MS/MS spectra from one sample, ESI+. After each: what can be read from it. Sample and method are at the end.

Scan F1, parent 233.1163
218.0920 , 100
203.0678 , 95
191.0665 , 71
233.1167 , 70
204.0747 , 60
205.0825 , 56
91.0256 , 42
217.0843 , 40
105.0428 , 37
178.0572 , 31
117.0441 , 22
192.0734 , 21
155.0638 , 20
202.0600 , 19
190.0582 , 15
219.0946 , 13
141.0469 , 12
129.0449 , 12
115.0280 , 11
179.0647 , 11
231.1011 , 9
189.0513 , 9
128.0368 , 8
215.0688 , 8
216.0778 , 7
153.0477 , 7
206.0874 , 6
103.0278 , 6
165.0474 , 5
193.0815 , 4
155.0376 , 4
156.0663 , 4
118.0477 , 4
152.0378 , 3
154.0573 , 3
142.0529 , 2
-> Mass differences fit C2H4 to 205.0825, C3H6 to 191.0665. Formula candidates: C10H21N2S2+, score 0.52. If right, neutral C10H20N2S2, [M+H]+. Assuming C10H21N2S2+: fragment formulas: 217.0843 C9H17N2S2+, 205.0825 C8H17N2S2+, 203.0678 C8H15N2S2+, 193.0815 C7H17N2S2+, 191.0665 C7H15N2S2+, 189.0513 C7H13N2S2+, 155.0638 C7H11N2S+, 141.0469 C6H9N2S+. Elutes at 160 s.

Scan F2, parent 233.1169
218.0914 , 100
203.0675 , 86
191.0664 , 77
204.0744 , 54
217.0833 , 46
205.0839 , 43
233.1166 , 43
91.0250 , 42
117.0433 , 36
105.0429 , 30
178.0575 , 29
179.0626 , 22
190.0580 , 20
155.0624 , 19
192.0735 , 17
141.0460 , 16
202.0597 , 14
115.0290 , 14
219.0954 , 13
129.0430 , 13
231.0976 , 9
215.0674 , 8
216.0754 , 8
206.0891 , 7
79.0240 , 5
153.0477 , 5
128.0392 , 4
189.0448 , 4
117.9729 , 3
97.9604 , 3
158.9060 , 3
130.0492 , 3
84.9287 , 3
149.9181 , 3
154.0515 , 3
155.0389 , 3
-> Tentative composition C14H17O3+. The call may need more than this one scan. Much of the strong signal is not assigned to this ion. Elutes at 161 s.

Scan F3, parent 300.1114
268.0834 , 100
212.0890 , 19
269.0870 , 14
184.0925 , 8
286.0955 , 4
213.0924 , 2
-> Mass differences fit CH4O to 268.0834. Formula candidates: C13H18NO7+, score 0.33. Elutes at 204 s.

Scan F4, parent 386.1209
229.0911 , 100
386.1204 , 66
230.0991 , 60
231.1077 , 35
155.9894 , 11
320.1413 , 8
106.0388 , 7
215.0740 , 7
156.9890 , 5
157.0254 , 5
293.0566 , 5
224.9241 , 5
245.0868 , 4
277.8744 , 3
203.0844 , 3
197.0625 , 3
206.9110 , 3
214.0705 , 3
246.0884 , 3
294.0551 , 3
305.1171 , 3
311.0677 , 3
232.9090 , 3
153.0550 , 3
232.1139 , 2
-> Formula candidates: C19H20N3O4S+, score 0.38. Elutes at 219 s.

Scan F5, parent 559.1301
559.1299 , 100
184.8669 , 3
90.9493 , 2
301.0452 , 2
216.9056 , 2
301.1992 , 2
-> Tentative composition C25H30NaO9P2+. Elutes at 429 s.

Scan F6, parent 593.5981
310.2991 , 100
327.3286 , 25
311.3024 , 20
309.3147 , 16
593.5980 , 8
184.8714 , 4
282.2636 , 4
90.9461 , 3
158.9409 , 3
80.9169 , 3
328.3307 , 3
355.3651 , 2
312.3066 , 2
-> Formula candidates: C38H77N2O2+, score 0.17. Elutes at 550 s.

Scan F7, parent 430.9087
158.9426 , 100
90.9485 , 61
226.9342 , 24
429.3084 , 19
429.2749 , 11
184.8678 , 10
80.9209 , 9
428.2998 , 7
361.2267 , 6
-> Reads as inorganic or metal-containing ion. Confidence 0.80. Elutes at 582 s.

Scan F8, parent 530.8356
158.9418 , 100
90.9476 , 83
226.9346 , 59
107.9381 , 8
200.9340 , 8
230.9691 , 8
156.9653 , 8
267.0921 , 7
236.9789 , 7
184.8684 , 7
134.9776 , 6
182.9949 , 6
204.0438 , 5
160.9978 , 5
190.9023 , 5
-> Reads as inorganic or metal-containing ion. Confidence 0.80. Elutes at 585 s.

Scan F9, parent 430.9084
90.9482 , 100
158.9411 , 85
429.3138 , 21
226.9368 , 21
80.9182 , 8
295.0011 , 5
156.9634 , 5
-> Reads as inorganic or metal-containing ion. Confidence 0.80. Elutes at 587 s.

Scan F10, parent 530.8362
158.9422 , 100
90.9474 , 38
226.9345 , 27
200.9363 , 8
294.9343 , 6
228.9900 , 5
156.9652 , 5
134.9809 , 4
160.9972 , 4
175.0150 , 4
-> Reads as inorganic or metal-containing ion. Confidence 0.80. Elutes at 587 s.

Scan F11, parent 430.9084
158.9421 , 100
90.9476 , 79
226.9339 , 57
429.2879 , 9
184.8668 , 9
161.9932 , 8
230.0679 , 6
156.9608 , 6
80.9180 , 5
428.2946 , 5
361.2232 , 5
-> Reads as inorganic or metal-containing ion. Confidence 0.80. Elutes at 588 s.

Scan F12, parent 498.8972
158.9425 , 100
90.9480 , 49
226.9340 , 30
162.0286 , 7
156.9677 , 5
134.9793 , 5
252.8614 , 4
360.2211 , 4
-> Reads as inorganic or metal-containing ion. Confidence 0.80. Elutes at 589 s.

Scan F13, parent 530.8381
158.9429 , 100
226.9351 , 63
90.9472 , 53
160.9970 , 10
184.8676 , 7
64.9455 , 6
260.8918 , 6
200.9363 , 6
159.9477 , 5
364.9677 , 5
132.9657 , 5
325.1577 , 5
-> Reads as inorganic or metal-containing ion. Confidence 0.80. Elutes at 589 s.

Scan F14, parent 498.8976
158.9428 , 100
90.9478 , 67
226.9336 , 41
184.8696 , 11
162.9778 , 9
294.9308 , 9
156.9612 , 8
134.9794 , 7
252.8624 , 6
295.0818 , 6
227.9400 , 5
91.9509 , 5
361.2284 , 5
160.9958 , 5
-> Reads as inorganic or metal-containing ion. Confidence 0.80. Elutes at 590 s.

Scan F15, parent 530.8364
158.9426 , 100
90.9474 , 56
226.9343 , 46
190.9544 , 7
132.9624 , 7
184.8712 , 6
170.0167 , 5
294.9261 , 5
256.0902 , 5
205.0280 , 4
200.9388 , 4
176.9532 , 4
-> Reads as inorganic or metal-containing ion. Confidence 0.80. Elutes at 590 s.

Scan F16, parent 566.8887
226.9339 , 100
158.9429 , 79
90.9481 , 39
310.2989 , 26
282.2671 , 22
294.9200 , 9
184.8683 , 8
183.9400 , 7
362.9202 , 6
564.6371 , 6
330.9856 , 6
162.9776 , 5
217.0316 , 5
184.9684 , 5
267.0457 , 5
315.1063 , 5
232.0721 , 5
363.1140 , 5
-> Reads as inorganic or metal-containing ion. Confidence 0.80. Elutes at 591 s.

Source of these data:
Instrument: maXis
Run type: pooled QC
Method: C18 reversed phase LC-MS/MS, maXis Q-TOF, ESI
Project: Cyanobacteria extracts and fractions - LC-MSMS
